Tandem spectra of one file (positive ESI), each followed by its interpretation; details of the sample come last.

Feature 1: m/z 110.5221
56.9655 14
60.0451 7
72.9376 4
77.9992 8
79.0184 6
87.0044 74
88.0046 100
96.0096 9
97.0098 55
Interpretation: No confident formula. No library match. RT 0.4 min.

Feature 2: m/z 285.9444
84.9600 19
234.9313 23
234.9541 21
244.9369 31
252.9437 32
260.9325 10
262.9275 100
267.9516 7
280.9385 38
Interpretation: Reads as inorganic or metal-containing ion. RT 0.3 min.

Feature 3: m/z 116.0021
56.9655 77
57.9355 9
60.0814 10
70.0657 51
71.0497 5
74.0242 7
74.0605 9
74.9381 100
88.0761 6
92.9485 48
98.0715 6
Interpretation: No confident formula. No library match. RT 0.3 min.

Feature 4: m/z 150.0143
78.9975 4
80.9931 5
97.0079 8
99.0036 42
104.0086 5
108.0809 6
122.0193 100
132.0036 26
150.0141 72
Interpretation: Neutral losses: H2O to 132.0036, CO to 122.0193. No confident formula. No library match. RT 0.3 min.

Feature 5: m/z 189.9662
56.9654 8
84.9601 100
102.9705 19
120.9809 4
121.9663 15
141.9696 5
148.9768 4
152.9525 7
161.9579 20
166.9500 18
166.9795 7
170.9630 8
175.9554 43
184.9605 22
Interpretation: Reads as inorganic or metal-containing ion. RT 0.3 min.

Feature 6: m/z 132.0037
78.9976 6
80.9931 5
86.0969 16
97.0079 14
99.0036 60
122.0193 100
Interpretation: Reads as magnesium adduct ion (MgC4H5O2Na+). RT 0.3 min.

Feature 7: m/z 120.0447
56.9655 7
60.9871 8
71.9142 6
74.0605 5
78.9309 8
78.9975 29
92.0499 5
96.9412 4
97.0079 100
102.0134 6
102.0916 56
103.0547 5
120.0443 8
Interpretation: Tentative composition C7H6NO+. This spectrum alone may not be enough to confirm it. RT 0.4 min.

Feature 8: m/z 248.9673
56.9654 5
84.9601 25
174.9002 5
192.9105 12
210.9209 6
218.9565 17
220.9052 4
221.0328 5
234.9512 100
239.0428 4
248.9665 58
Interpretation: Reads as inorganic or metal-containing ion. RT 0.3 min.

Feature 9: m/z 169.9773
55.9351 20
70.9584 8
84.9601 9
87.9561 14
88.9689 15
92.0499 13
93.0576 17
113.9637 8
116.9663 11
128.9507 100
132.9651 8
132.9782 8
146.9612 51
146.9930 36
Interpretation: Reads as inorganic or metal-containing ion. RT 0.3 min.

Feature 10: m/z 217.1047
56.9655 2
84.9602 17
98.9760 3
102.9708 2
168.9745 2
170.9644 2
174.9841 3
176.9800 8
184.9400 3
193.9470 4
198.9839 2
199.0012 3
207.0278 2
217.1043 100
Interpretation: Reads as inorganic or metal-containing ion. This scan alone may not settle the call. RT 0.3 min.

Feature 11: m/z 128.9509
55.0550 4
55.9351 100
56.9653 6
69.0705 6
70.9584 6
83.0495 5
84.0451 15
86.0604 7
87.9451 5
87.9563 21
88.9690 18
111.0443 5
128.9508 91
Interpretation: Reads as inorganic or metal-containing ion. RT 0.4 min.

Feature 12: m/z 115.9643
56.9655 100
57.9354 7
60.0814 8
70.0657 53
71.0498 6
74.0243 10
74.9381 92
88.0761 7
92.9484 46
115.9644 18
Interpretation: Reads as nickel adduct ion (NiC2H4NO+). RT 0.4 min.

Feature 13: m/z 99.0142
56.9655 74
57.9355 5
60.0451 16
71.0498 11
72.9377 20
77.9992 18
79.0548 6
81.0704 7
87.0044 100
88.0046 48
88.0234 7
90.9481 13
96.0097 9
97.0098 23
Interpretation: No confident formula. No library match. RT 0.4 min.

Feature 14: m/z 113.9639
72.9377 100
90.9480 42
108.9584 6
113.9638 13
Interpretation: Reads as iron adduct ion (FeC2H4NO+). RT 0.3 min.

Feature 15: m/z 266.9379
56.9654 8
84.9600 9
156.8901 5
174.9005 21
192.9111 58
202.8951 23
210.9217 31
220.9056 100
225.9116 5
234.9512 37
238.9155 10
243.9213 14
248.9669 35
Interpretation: Reads as inorganic or metal-containing ion. RT 0.3 min.

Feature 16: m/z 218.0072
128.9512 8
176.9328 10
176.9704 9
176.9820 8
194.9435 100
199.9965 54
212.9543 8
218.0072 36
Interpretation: Reads as inorganic or metal-containing ion. RT 0.5 min.

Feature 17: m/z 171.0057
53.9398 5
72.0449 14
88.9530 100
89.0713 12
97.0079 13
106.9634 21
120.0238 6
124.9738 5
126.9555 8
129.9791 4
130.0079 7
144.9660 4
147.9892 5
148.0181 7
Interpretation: No confident formula. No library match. RT 0.4 min.

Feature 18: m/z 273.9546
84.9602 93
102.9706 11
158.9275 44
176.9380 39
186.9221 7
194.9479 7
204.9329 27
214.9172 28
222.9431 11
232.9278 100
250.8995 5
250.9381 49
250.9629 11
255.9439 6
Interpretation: Reads as inorganic or metal-containing ion. RT 0.4 min.

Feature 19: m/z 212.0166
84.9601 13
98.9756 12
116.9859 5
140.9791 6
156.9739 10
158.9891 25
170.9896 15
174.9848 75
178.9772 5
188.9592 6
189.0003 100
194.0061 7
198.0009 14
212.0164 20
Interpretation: Reads as calcium adduct ion (CaC6H10N3OS+). RT 0.4 min.

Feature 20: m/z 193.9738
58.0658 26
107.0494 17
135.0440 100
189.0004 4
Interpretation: No confident formula. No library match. RT 0.4 min.

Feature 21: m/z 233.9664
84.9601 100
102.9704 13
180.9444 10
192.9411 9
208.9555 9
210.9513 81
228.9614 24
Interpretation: Reads as inorganic or metal-containing ion. RT 0.4 min.

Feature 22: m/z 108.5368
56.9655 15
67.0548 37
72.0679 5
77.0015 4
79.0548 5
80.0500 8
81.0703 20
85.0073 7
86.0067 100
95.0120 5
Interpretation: No confident formula. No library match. RT 0.3 min.

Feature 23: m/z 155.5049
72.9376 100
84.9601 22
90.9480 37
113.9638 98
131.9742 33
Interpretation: Reads as inorganic or metal-containing ion. RT 0.3 min.

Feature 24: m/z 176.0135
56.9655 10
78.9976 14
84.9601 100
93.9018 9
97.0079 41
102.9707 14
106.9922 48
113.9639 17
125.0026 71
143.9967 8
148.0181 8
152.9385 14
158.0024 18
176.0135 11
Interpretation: Reads as calcium adduct ion (CaC6H6N3O+). RT 0.3 min.

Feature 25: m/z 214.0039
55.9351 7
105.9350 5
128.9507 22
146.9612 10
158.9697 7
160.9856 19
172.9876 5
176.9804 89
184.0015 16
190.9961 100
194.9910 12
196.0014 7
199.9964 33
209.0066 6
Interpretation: Reads as inorganic or metal-containing ion. RT 0.4 min.

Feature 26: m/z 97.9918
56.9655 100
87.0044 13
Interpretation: Reads as inorganic or metal-containing ion. This scan alone may not settle the call. RT 0.3 min.

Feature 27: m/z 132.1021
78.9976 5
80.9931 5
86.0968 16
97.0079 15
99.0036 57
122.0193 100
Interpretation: The ion is C6H14NO2+. Much of the strong signal is not assigned to this ion. RT 0.4 min.

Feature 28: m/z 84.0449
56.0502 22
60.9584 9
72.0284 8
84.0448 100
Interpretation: Neutral losses: CO to 56.0502. By mass alone: 56.0502 C3H6N+. No confident formula. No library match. RT 0.4 min.

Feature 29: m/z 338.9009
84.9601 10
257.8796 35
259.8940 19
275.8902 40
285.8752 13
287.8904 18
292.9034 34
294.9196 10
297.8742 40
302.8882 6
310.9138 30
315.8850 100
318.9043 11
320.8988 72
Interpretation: Reads as inorganic or metal-containing ion. RT 0.4 min.

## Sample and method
MS platform: Q Exactive Plus
Preparation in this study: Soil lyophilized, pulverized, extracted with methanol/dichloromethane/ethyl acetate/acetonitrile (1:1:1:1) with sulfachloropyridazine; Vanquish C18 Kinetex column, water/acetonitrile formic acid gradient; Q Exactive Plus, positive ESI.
Sample: extract: methanol/dichloromethane/ethyl acetate/acetonitrile 1:1:1:1; state: FL; method: C18 reverse phase, positive mode, Q Exactive Plus; setting: city: Saint Petersburg; material: backyard soil
Title: Universtiy of Oklahoma USA soils 2019
Accession: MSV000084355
